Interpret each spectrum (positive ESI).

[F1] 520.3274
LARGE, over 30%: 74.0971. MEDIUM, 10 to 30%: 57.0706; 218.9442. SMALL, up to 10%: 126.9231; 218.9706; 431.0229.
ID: Low-mass fragments fit 74.0971 C4H12N+. Tentative formulas, best first: C29H46NO7+ (39% of fragment height). Retention time: 8.3 min.

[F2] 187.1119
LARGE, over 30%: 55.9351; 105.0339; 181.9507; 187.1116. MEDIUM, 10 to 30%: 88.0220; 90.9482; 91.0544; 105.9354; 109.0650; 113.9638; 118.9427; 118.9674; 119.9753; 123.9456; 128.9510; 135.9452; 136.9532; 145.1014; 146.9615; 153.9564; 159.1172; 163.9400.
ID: Tentative composition C13H15O+. The call may need more than this one scan. Much of the strong signal is not assigned to this ion. Retention time: 8.3 min.

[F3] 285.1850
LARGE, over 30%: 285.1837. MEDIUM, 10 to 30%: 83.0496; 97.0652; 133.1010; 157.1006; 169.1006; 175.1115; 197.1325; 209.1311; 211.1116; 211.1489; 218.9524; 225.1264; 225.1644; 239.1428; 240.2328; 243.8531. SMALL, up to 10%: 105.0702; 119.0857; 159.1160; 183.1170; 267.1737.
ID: Losses from the precursor: C2H6O to 239.1428, C2H4O2 to 225.1644. Low-mass fragments fit 119.0857 C9H11+, 105.0702 C8H9+, 97.0652 C6H9O+, 83.0496 C5H7O+. Retention time: 8.4 min.

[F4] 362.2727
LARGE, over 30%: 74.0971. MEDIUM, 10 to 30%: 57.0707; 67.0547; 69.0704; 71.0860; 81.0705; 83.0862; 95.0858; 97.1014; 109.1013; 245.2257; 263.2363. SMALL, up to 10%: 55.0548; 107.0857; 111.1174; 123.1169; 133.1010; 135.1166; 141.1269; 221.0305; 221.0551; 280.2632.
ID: Low-mass fragments fit 123.1169 C9H15+, 111.1174 C8H15+, 109.1013 C8H13+, 107.0857 C8H11+, 97.1014 C7H13+, 95.0858 C7H11+, 83.0862 C6H11+, 81.0705 C6H9+, 74.0971 C4H12N+, 71.0860 C5H11+, 69.0704 C5H9+, 67.0547 C5H7+, 55.0548 C4H7+. Tentative formulas, best first: C19H40NO3S+ (65% of fragment height). Retention time: 8.4 min.

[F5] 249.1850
LARGE, over 30%: 161.0961 [C11H13O+ (C5H12O lost)]; 231.1746 [C16H23O+ (H2O lost)]; 249.1860 [C16H25O2+ precursor]. MEDIUM, 10 to 30%: 59.0498 [C3H7O+]; 69.0706 [C5H9+]; 107.0855 [C8H11+]; 119.0853 [C9H11+]; 133.1009 [C10H13+]; 147.1164 [C11H15+]; 175.0577; 175.1118 [C12H15O+ (C4H10O lost)]; 185.1322 [C14H17+ (C2H8O2 lost)]; 189.1267; 189.1628; 191.1429 [C13H19O+ (C3H6O lost)]. SMALL, up to 10%: 95.0859 [C7H11+]; 109.1011 [C8H13+]; 157.1008; 161.0410; 173.1333 [C13H17+ (C3H8O2 lost)]; 189.0727; 213.1629.
ID: C16H25O2+; most likely C16H24O2 as [M+H]+. No structure assigned. Estimated probability 0.80. Retention time: 8.4 min.

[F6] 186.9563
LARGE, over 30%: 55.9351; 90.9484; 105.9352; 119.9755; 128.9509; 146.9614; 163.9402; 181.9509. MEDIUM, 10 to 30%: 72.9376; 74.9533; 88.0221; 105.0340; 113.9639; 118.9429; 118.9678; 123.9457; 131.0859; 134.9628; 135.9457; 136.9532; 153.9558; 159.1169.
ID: Reads as inorganic or metal-containing ion. Estimated probability 0.80. Retention time: 8.4 min.

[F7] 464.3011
LARGE, over 30%: 74.0971. MEDIUM, 10 to 30%: 57.0707 [C4H9+]; 218.0398. SMALL, up to 10%: 70.0526; 115.9962; 116.0079; 218.0666 [C8H12NO6+].
ID: Ion formula C26H42NO6+; adduct and structure open. This scan alone may not settle the call. Estimated probability 0.93. Retention time: 8.4 min.

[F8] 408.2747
LARGE, over 30%: 74.0970 [C4H12N+]. SMALL, up to 10%: 57.0705 [C4H9+]; 103.9535; 126.9252; 146.9618; 303.3361.
ID: Tentative composition C23H38NO5+. This scan alone may not settle the call. Estimated probability 0.77. Retention time: 8.4 min.

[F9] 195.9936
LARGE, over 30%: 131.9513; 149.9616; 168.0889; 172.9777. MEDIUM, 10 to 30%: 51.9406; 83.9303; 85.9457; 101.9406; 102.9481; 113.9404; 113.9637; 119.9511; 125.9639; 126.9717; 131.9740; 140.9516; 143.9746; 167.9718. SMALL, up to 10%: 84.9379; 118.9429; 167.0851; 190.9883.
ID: Reads as inorganic or metal-containing ion. Estimated probability 0.80. Retention time: 8.4 min.

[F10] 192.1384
LARGE, over 30%: 119.0493 [C8H7O+ from *C(=O)c1cccc(C)c1]; 192.1380 [C12H18NO+ precursor]. MEDIUM, 10 to 30%: 109.9031; 136.0756 [C8H10NO+ (C4H8 lost)]; 168.9404; 174.0990. SMALL, up to 10%: 63.0575; 76.9543; 127.9139; 137.0835; 146.1045; 150.0911 [C9H12NO+ (C3H6 lost)]; 154.0961.
ID: [M+H]+ of C12H17NO, probably DEET, CCN(CC)C(=O)c1cccc(C)c1. Estimated probability 0.75. Retention time: 8.4 min.
Candidates for C12H17NO [M+H]+, with the chance of each: 0.75 DEET, CCN(CC)C(=O)c1cccc(C)c1 | 0.07 N,N-diethyl-4-methylbenzamide, CCN(CC)C(=O)c1ccc(C)cc1 | 0.18 other

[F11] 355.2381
LARGE, over 30%: 74.0970 [C4H12N+]. MEDIUM, 10 to 30%: 57.0707 [C4H9+]; 195.0818 [C14H11O+]; 212.1070 [C14H14NO+]; 308.8991. SMALL, up to 10%: 88.0030; 167.0863 [C13H11+]; 171.1167; 218.8685; 258.8626; 276.8739; 326.9079.
ID: Ion formula C22H31N2O2+; adduct and structure open. This scan alone may not settle the call. Estimated probability 0.96. Retention time: 8.5 min.

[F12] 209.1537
LARGE, over 30%: 209.1534 [C13H21O2+ precursor]. MEDIUM, 10 to 30%: 57.0706 [C4H9+]. SMALL, up to 10%: 67.0548 [C5H7+]; 69.0707 [C5H9+]; 80.9482; 81.0702 [C6H9+]; 85.0287 [C4H5O2+]; 85.0653 [C5H9O+]; 93.0701 [C7H9+]; 95.0856 [C7H11+]; 107.0859 [C8H11+]; 109.1016 [C8H13+]; 117.9594; 121.1011 [C9H13+ (C4H8O2 lost)]; 125.0960 [C8H13O+ (C5H8O lost)]; 135.0809 [C9H11O+ (C4H10O lost)]; 149.0962 [C10H13O+ (C3H8O lost)]; 149.9402; 153.0916 [C9H13O2+ (C4H8 lost)]; 163.1119 [C11H15O+ (C2H6O lost)]; 193.1221 [C12H17O2+ (CH4 lost)]; 194.1084.
ID: C13H21O2+; most likely C13H20O2 as [M+H]+. No structure assigned. Estimated probability 0.82. Retention time: 8.5 min.

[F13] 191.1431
LARGE, over 30%: 191.1431 [C13H19O+ precursor]. MEDIUM, 10 to 30%: 81.0705 [C6H9+]; 121.0647 [C8H9O+ (C5H10 lost)]; 139.9823; 145.1010 [C11H13+ (C2H6O lost)]; 167.9771; 173.0963. SMALL, up to 10%: 93.0703 [C7H9+ (C6H10O lost)]; 105.0698 [C8H9+ (C5H10O lost)]; 107.0858 [C8H11+ (C5H8O lost)]; 109.0651 [C7H9O+ (C6H10 lost)]; 116.9668; 117.0699 [C9H9+ (C4H10O lost)]; 121.1015 [C9H13+ (C4H6O lost)]; 131.0857 [C10H11+ (C3H8O lost)]; 133.1014 [C10H13+ (C3H6O lost)]; 135.0802 [C9H11O+ (C4H8 lost)]; 144.9607; 149.0956 [C10H13O+ (C3H6 lost)]; 167.9518; 168.9396; 173.1326 [C13H17+ (H2O lost)].
ID: Ion formula C13H19O+; adduct and structure open. Estimated probability 0.98. Retention time: 8.5 min.

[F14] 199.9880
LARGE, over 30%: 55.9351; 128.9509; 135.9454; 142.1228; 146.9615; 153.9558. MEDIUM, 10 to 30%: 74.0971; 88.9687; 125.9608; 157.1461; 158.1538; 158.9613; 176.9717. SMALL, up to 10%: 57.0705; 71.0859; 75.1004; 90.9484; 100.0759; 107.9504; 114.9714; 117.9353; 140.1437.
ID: Reads as inorganic or metal-containing ion. Estimated probability 0.80. Retention time: 8.5 min.

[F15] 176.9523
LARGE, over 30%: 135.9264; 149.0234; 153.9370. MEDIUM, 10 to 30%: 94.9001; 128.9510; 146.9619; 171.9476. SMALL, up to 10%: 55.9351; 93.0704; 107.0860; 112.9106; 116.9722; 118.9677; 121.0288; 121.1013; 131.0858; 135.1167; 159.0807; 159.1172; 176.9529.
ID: Reads as inorganic or metal-containing ion. Estimated probability 0.80. Retention time: 8.5 min.

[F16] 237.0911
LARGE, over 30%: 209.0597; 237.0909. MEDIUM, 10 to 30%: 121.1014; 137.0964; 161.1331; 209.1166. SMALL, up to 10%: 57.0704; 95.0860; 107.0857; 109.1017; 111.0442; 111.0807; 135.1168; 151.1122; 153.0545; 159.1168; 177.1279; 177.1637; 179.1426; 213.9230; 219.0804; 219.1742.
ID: C16H13O2+; most likely C16H12O2 as [M+H]+. No structure assigned. Retention time: 8.6 min.

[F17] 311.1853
LARGE, over 30%: 209.1172 [C12H17O3+]; 237.1120 [C13H17O4+ (C4H10O lost)]. MEDIUM, 10 to 30%: 57.0706 [C4H9+]; 153.0548 [C8H9O3+]. SMALL, up to 10%: 74.0971; 111.0443 [C6H7O2+]; 181.0495 [C9H9O4+]; 191.1069 [C12H15O2+]; 255.1222.
ID: C17H27O5+; most likely C17H26O5 as [M+H]+. No structure assigned. Estimated probability 0.88. Retention time: 8.6 min.

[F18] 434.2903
LARGE, over 30%: 74.0970. MEDIUM, 10 to 30%: 57.0705 [C4H9+]; 224.5087. SMALL, up to 10%: 57.1944; 73.2149; 75.4067; 95.1078; 95.7904; 259.6656.
ID: Tentative composition C25H40NO5+. This scan alone may not settle the call. Estimated probability 0.72. Retention time: 8.6 min.

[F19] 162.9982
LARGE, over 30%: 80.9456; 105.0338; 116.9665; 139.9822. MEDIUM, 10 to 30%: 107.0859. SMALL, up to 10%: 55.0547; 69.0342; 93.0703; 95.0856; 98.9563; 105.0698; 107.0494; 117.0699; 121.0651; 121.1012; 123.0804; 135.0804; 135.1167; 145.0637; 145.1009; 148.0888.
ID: Reads as inorganic or metal-containing ion. This scan alone may not settle the call. Estimated probability 0.78. Retention time: 8.6 min.

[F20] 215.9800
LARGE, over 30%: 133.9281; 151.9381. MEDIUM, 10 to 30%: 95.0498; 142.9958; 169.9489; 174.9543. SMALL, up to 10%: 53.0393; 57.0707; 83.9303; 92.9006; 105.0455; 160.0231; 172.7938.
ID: Reads as inorganic or metal-containing ion. Estimated probability 0.80. Retention time: 8.6 min.

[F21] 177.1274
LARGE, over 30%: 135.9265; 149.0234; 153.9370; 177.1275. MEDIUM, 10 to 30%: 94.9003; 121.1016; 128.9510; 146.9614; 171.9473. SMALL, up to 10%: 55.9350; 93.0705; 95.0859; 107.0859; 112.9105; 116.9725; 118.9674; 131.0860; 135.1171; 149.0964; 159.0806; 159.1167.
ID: C12H17O+; most likely C12H16O as [M+H]+. No structure assigned. Much of the strong signal is not assigned to this ion. Retention time: 8.6 min.

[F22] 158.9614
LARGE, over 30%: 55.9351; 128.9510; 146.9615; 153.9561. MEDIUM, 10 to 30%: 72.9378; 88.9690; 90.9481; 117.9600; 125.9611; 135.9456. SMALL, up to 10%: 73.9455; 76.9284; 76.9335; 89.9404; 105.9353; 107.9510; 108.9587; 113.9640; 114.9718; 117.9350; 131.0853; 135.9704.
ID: Reads as inorganic or metal-containing ion. Estimated probability 0.80. Retention time: 8.6 min.

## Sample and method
Source given for the study: environmental samples
Acquired on: Q Exactive
Run details: setting: shipboard incubation experiment; material: seawater dissolved organic matter (PPL extract); method: LC-MS/MS positive mode, Q Exactive
Data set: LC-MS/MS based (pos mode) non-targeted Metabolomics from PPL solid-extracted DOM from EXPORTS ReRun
Keywords: dom, EXPORTS, Marine Metabolomics
Accession: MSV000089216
